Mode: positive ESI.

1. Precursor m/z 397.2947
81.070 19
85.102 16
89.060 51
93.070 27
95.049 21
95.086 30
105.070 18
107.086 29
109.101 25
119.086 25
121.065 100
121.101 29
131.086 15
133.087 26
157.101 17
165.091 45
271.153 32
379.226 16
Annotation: C23H41O5+; most likely C23H40O5 as [M+H]+. No structure assigned. Estimated probability 0.84. It comes off at 10.7 min.
Fragment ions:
- 81.070 C6H9+
- 85.102 C6H13+
- 93.070 C7H9+
- 95.049 C6H7O+
- 95.086 C7H11+
- 105.070 C8H9+
- 107.086 C8H11+
- 109.101 C8H13+
- 119.086 C9H11+
- 121.065 C8H9O+
- 121.101 C9H13+
- 131.086 C10H11+
- 165.091 C10H13O2+
Possible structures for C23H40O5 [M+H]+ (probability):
- nonoxynol 4, CCCCCCCCCc1ccc(OCCOCCOCCOCCO)cc1, p=0.22
- other, p=0.78

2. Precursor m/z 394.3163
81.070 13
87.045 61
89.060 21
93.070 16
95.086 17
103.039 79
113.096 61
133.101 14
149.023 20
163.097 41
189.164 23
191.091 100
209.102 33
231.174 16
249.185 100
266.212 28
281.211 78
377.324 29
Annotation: C20H44NO6+; most likely C20H40O6 as [M+NH4]+. No structure assigned. Estimated probability 0.74. It comes off at 10.7 min.
Fragment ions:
- 81.070 C6H9+
- 87.045 C4H7O2+
- 89.060 C4H9O2+
- 93.070 C7H9+
- 95.086 C7H11+
- 103.039 C4H7O3+
- 113.096 C7H13O+
- 163.097 C7H15O4+
- 189.164 C14H21+
- 191.091 C8H15O5+
- 209.102 C8H17O6+
- 281.211 C17H29O3+

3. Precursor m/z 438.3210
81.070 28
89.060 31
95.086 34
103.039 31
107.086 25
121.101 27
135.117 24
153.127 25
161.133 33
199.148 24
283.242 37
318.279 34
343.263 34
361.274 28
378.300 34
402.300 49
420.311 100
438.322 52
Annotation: Ion formula C25H44NO5+; adduct and structure open. Estimated probability 0.99. It comes off at 10.8 min.
Fragment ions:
- 81.070 C6H9+
- 95.086 C7H11+
- 103.039 C4H7O3+
- 107.086 C8H11+
- 121.101 C9H13+
- 135.117 C10H15+
- 153.127 C10H17O+
- 161.133 C12H17+
- 199.148 C15H19+
- 318.279 C21H36NO+
- 343.263 C23H35O2+
- 361.274 C23H37O3+
- 438.322 C25H44NO5+ (precursor)

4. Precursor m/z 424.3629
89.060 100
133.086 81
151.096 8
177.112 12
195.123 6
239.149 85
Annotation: [M+NH4]+ of C22H46O6; probably Laureth-5, CCCCCCCCCCCCOCCOCCOCCOCCOCCO or a near isomer. Estimated probability 0.78. It comes off at 10.8 min.
Fragment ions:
- 151.096 C6H15O4+
- 195.123 C8H19O5+
- 239.149 C10H23O6+
Possible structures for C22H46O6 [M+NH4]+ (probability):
- Laureth-5, CCCCCCCCCCCCOCCOCCOCCOCCOCCO, p=0.49
- CCCCCCCCCCC(C)OCCOCCOCCOCCOCCO, p=0.17
- CCCCCCCCCC(CC)OCCOCCOCCOCCOCCO, p=0.09
- CCCCCCCC(CCCC)OCCOCCOCCOCCOCCO, p=0.04
- other, p=0.21

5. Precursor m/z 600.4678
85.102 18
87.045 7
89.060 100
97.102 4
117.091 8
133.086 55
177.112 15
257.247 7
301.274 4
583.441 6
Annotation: Tentatively CCCCCCCCCCOCC(C)OCC(C)OCCOCCOCCOCCOCCOCCOCCO or a related isomer (C30H62O10, [M+NH4]+). Estimated probability 0.52. It comes off at 10.8 min.
Fragment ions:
- 85.102 C6H13+
- 87.045 C4H7O2+
- 89.060 C4H9O2+
- 97.102 C7H13+
- 117.091 C6H13O2+
- 177.112 C8H17O4+
Possible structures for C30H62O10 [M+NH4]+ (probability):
- CCCCCCCCCCOCC(C)OCC(C)OCCOCCOCCOCCOCCOCCOCCO, p=0.41
- Polidocanol, CCCCCCCCCCCCOCCOCCOCCOCCOCCOCCOCCOCCOCCO, p=0.03
- other, p=0.56

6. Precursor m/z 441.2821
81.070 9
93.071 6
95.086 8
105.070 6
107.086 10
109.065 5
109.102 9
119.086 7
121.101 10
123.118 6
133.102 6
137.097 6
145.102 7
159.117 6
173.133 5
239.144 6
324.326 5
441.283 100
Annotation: Formula candidates: C22H42NaO7+, score 0.14. Small ions: 173.133 C13H17+, 159.117 C12H15+, 137.097 C9H13O+, 123.118 C9H15+, 121.101 C9H13+, 119.086 C9H11+, 109.102 C8H13+, 109.065 C7H9O+, 107.086 C8H11+, 105.070 C8H9+, 95.086 C7H11+, 93.071 C7H9+, 81.070 C6H9+. It comes off at 10.8 min.

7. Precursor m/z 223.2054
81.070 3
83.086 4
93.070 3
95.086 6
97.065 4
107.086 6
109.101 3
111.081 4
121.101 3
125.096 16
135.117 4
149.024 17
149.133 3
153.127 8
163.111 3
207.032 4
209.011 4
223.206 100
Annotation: C15H27O+; most likely C15H26O as [M+H]+. No structure assigned. Estimated probability 0.93. It comes off at 10.9 min.
Fragment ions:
- 81.070 C6H9+
- 83.086 C6H11+
- 93.070 C7H9+
- 95.086 C7H11+
- 97.065 C6H9O+
- 107.086 C8H11+
- 109.101 C8H13+
- 111.081 C7H11O+
- 121.101 C9H13+
- 125.096 C8H13O+
- 135.117 C10H15+
- 149.133 C11H17+
- 153.127 C10H17O+
- 223.206 C15H27O+ (precursor)

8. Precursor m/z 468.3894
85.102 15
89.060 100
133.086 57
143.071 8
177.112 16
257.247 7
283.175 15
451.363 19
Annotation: C24H54NO7+; most likely C24H50O7 as [M+NH4]+. No structure assigned. Estimated probability 0.80. It comes off at 10.9 min.
Fragment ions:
- 85.102 C6H13+
- 143.071 C7H11O3+
- 257.247 C16H33O2+
- 451.363 C24H51O7+
Possible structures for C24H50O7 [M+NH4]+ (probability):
- Hexaethylene glycol monododecyl ether, CCCCCCCCCCCCOCCOCCOCCOCCOCCOCCO, p=0.38
- CCCCCCCCCCC(C)OCCOCCOCCOCCOCCOCCO (in silico), p=0.05
- other, p=0.57

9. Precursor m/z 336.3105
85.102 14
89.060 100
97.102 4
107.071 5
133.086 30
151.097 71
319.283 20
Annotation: [M+NH4]+ of C18H38O4; probably Triethylene Glycol Monododecyl Ether, CCCCCCCCCCCCOCCOCCOCCO or a near isomer. Estimated probability 0.72. It comes off at 10.9 min.
Fragment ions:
- 85.102 C6H13+
- 97.102 C7H13+
- 107.071 C4H11O3+
- 151.097 C6H15O4+
Possible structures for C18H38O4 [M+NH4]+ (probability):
- Triethylene Glycol Monododecyl Ether, CCCCCCCCCCCCOCCOCCOCCO, p=0.72
- 2-[2-[2-(10-methylundecoxy)ethoxy]ethoxy]ethanol, CC(C)CCCCCCCCCOCCOCCOCCO, p=0.06
- 2-[2-[2-(3-methylundecoxy)ethoxy]ethoxy]ethanol, CCCCCCCCC(C)CCOCCOCCOCCO, p=0.05
- 2-[2-[2-(9-methylundecoxy)ethoxy]ethoxy]ethanol, CCC(C)CCCCCCCCOCCOCCOCCO, p=0.04
- 2-[2-[2-(5-methylundecoxy)ethoxy]ethoxy]ethanol, CCCCCCC(C)CCCCOCCOCCOCCO, p=0.03
- other, p=0.10

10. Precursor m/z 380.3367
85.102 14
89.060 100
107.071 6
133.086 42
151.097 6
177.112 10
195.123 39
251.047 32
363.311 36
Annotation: [M+NH4]+ of C20H42O5; probably 3,6,9,12-Tetraoxatetracosan-1-ol, CCCCCCCCCCCCOCCOCCOCCOCCO or a near isomer. Estimated probability 0.82. It comes off at 10.9 min.
Fragment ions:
- 85.102 C6H13+
- 107.071 C4H11O3+
- 151.097 C6H15O4+
- 195.123 C8H19O5+
- 363.311 C20H43O5+
Possible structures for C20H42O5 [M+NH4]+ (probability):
- 3,6,9,12-Tetraoxatetracosan-1-ol, CCCCCCCCCCCCOCCOCCOCCOCCO, p=0.82
- 2-[2-[2-[2-(3-methylundecoxy)ethoxy]ethoxy]ethoxy]ethanol, CCCCCCCCC(C)CCOCCOCCOCCOCCO, p=0.06
- other, p=0.12

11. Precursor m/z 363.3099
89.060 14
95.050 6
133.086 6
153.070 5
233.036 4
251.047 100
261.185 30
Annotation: Ion formula probably C20H43O5+. Some main peaks are unassigned, so the spectrum may be mixed. It comes off at 10.9 min.

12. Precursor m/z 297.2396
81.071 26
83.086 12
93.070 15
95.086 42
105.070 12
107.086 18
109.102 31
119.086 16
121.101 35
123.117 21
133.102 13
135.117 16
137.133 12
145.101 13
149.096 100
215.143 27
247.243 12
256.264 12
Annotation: Ion formula C16H34NaO3+; adduct and structure open. Another ion of the same compound would help confirm this. Estimated probability 0.96. It comes off at 10.9 min.
Fragment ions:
- 81.071 C6H9+
- 83.086 C6H11+
- 93.070 C7H9+
- 95.086 C7H11+
- 107.086 C8H11+
- 109.102 C8H13+
- 121.101 C9H13+
- 123.117 C9H15+
- 135.117 C10H15+
- 137.133 C10H17+

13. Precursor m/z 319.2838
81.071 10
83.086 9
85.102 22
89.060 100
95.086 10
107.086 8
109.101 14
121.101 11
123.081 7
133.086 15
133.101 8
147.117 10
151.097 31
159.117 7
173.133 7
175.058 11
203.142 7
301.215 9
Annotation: Tentatively Triethylene Glycol Monododecyl Ether, CCCCCCCCCCCCOCCOCCOCCO or a related isomer (C18H38O4, [M+H]+). A better scan would help confirm this. Estimated probability 0.65. It comes off at 10.9 min.
Fragment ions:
- 81.071 C6H9+
- 83.086 C6H11+
- 85.102 C6H13+
- 95.086 C7H11+
- 107.086 C8H11+
- 109.101 C8H13+
- 121.101 C9H13+
- 123.081 C8H11O+
- 147.117 C11H15+
- 151.097 C6H15O4+

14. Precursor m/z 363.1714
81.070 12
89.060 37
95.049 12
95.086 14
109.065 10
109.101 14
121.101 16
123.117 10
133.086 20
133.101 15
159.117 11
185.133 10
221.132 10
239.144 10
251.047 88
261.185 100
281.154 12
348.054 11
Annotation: Ion formula probably C21H28ClO3+. This spectrum alone may not be enough to confirm it. Estimated probability 0.57. It comes off at 10.9 min.
Fragment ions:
- 81.070 C6H9+
- 95.049 C6H7O+
- 95.086 C7H11+
- 109.065 C7H9O+
- 109.101 C8H13+
- 121.101 C9H13+
- 123.117 C9H15+
- 159.117 C12H15+
- 185.133 C14H17+
- 239.144 C17H19O+
- 261.185 C17H25O2+
- 281.154 C19H21O2+
Possible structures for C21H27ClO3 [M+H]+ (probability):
- CC12CCC3C(C)(C)CCCC3(C)C1=Cc1c(cc(O)c(O)c1Cl)O2, p=0.10
- other, p=0.90

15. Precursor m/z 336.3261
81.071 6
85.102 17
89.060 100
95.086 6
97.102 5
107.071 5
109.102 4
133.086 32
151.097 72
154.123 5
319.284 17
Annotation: Small ions: 97.102 C7H13+, 95.086 C7H11+, 89.060 C4H9O2+, 85.102 C6H13+, 81.071 C6H9+. Possible markers: 89.060 (polyethylene glycol unit). It comes off at 10.9 min.

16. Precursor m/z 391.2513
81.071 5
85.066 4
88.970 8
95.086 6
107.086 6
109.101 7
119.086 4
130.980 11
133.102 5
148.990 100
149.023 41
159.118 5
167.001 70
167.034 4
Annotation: C20H39O5S+; most likely C20H38O5S as [M+H]+. No structure assigned. Estimated probability 0.83. It comes off at 11.0 min.
Fragment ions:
- 81.071 C6H9+
- 85.066 C5H9O+
- 88.970 C2HO2S+
- 95.086 C7H11+
- 107.086 C8H11+
- 109.101 C8H13+
- 119.086 C9H11+
- 130.980 C4H3O3S+
- 148.990 C4H5O4S+
- 159.118 C12H15+
- 167.001 C4H7O5S+
Possible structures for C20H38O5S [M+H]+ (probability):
- CCCCC(CC)COC(=O)CS(=O)CC(=O)OCC(CC)CCCC (in silico), p=0.13
- bis(2-ethylhexyl) 2-hydroxysulfanylbutanedioate, CCCCC(CC)COC(=O)CC(SO)C(=O)OCC(CC)CCCC, p=0.04
- other, p=0.83

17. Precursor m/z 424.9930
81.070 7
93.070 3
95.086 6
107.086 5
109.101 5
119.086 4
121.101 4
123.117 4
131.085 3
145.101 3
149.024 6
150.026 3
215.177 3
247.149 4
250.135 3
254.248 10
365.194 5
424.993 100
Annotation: Small ions: 123.117 C9H15+, 121.101 C9H13+, 119.086 C9H11+, 109.101 C8H13+, 107.086 C8H11+, 95.086 C7H11+, 93.070 C7H9+, 81.070 C6H9+. It comes off at 11.0 min.

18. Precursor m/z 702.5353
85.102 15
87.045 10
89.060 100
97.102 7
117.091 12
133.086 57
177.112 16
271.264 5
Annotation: C35H76NO12+; most likely C35H72O12 as [M+NH4]+. No structure assigned. Estimated probability 0.78. It comes off at 11.0 min.
Fragment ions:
- 85.102 C6H13+
- 87.045 C4H7O2+
- 89.060 C4H9O2+
- 97.102 C7H13+
- 117.091 C6H13O2+
- 177.112 C8H17O4+
- 271.264 C17H35O2+
Possible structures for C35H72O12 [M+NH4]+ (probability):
- CCCCCCCCCCCCCOCCOCCOCCOCCOCCOCCOCCOCCOCCOCCOCCO, p=0.47
- CC(C)CCCCCCCCCCOCCOCCOCCOCCOCCOCCOCCOCCOCCOCCOCCO, p=0.04
- other, p=0.49

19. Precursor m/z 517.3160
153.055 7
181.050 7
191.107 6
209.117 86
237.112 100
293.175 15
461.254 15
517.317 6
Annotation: C30H45O7+; most likely C30H44O7 as [M+H]+. No structure assigned. Estimated probability 0.71. It comes off at 11.0 min.
Fragment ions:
- 153.055 C8H9O3+
- 181.050 C9H9O4+
- 191.107 C12H15O2+
- 209.117 C12H17O3+
- 237.112 C13H17O4+
- 461.254 C26H37O7+
- 517.317 C30H45O7+ (precursor)

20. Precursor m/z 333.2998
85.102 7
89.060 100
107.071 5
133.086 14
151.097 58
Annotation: Tentatively 2-[2-(2-tridecoxyethoxy)ethoxy]ethanol, CCCCCCCCCCCCCOCCOCCOCCO or a related isomer (C19H40O4, [M+H]+). Class: Organooxygen compounds. Estimated probability 0.51. It comes off at 11.0 min.
Fragment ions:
- 85.102 C6H13+
- 107.071 C4H11O3+
- 151.097 C6H15O4+
Possible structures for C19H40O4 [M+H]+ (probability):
- 2-[2-(2-tridecoxyethoxy)ethoxy]ethanol, CCCCCCCCCCCCCOCCOCCOCCO, p=0.51
- other, p=0.49

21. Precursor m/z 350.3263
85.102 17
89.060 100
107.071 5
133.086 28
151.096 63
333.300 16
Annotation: Tentatively 2-[2-(2-tridecoxyethoxy)ethoxy]ethanol, CCCCCCCCCCCCCOCCOCCOCCO or a related isomer (C19H40O4, [M+NH4]+). Estimated probability 0.56. It comes off at 11.1 min.
Fragment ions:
- 85.102 C6H13+
- 107.071 C4H11O3+
- 151.096 C6H15O4+
Possible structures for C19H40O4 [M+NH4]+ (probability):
- 2-[2-(2-tridecoxyethoxy)ethoxy]ethanol, CCCCCCCCCCCCCOCCOCCOCCO, p=0.56
- 2-[2-[2-(11-methyldodecoxy)ethoxy]ethoxy]ethanol, CC(C)CCCCCCCCCCOCCOCCOCCO, p=0.07
- other, p=0.37

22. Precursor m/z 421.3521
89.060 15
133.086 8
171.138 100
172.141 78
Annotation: C23H49O6+; most likely C23H48O6 as [M+H]+. No structure assigned. Estimated probability 0.75. It comes off at 11.1 min.
Fragment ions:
- 171.138 C10H19O2+
Possible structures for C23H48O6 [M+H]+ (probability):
- 2-[2-[2-[2-(2-tridecoxyethoxy)ethoxy]ethoxy]ethoxy]ethanol, CCCCCCCCCCCCCOCCOCCOCCOCCOCCO, p=0.26
- other, p=0.74

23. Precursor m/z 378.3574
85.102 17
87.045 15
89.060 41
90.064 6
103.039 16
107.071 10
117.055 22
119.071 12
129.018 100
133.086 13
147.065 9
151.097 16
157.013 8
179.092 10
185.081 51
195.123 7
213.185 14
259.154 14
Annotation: Ion formula probably C21H48NO4+. It comes off at 11.1 min.

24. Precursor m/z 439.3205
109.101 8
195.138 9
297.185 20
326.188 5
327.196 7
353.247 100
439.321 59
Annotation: Ion formula C29H43O3+; adduct and structure open. It comes off at 11.1 min.

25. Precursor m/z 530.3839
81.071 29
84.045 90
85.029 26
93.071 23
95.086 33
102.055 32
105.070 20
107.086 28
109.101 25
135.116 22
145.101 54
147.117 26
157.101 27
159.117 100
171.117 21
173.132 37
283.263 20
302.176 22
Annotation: C32H52NO5+; most likely C32H51NO5 as [M+H]+. No structure assigned. Estimated probability 0.87. It comes off at 11.2 min.
Fragment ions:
- 81.071 C6H9+
- 84.045 C4H6NO+
- 85.029 C4H5O2+
- 93.071 C7H9+
- 95.086 C7H11+
- 102.055 C4H8NO2+
- 105.070 C8H9+
- 107.086 C8H11+
- 109.101 C8H13+
- 135.116 C10H15+
- 147.117 C11H15+
- 159.117 C12H15+
- 171.117 C13H15+
- 173.132 C13H17+
- 302.176 C18H24NO3+

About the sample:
Source given for the study: environmental samples
Instrument: Q Exactive
Preparation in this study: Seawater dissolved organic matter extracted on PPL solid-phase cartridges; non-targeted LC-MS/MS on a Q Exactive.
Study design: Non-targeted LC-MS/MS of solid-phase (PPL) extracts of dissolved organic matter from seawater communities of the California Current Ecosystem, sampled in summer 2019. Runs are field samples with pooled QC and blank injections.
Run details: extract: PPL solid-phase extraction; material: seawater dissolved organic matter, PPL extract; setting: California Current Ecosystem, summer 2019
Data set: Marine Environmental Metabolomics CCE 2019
